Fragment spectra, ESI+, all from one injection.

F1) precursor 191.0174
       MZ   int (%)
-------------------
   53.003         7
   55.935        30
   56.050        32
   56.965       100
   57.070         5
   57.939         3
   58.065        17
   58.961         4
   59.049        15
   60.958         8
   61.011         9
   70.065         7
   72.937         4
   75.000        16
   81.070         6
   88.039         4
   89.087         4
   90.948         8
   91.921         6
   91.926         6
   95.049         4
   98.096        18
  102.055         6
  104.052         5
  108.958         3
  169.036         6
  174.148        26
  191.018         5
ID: The ion is C5H4N4NaO3+. This ion alone may not settle the call. Much of the strong signal is not assigned to this ion. Retention 99 s.

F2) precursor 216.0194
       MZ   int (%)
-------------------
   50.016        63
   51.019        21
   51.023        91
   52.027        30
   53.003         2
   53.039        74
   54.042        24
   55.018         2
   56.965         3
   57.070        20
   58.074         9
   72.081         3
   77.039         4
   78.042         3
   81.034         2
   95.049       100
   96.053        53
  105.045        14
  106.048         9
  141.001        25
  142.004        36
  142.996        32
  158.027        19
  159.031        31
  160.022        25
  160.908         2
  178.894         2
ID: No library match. Formula: undetermined. Small ions: 53.039 C4H5+, 51.023 C4H3+. Retention 100 s.

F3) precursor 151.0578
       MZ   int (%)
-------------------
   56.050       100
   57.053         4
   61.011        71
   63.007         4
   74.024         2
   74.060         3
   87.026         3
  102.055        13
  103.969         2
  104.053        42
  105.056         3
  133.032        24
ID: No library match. Formula: undetermined. Small ions: 56.050 C3H6N+. Retention 100 s.

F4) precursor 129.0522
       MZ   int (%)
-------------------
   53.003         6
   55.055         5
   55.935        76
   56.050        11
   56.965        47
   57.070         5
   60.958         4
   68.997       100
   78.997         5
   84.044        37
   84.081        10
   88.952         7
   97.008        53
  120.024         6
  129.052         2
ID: Tentative composition C4H10NaO3+. Much of the strong signal is not assigned to this ion. Retention 100 s.

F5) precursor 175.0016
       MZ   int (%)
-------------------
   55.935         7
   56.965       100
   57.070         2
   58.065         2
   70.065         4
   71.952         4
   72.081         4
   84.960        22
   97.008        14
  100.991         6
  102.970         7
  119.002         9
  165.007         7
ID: Tentative composition C5H4KN4O+. This ion alone may not settle the call. Much of the strong signal is not assigned to this ion. Retention 101 s.

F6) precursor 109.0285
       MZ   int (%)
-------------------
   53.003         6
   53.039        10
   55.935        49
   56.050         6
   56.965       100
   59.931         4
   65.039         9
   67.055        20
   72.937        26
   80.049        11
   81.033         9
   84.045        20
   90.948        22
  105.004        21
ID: Tentative composition C6H5O2+. The call may need more than this one scan. Much of the strong signal is not assigned to this ion. Retention 103 s.

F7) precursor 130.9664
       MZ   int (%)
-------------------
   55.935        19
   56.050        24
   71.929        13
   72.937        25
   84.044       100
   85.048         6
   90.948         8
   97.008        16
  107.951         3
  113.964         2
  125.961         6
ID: Reads as iron adduct ion (FeC2H5NO2+). Retention 106 s.

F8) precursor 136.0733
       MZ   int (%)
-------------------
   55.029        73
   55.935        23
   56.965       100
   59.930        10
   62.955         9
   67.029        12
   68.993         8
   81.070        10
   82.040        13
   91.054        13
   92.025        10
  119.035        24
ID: The ion is C6H11NNaO+. This ion alone may not settle the call. Much of the strong signal is not assigned to this ion. Retention 107 s.

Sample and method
Organism: Homo sapiens
MS platform: Q Exactive
Study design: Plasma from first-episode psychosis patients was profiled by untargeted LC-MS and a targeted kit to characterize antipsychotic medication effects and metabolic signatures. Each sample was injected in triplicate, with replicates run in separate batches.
Material: plasma
Clinical group: first episode psychosis
Study: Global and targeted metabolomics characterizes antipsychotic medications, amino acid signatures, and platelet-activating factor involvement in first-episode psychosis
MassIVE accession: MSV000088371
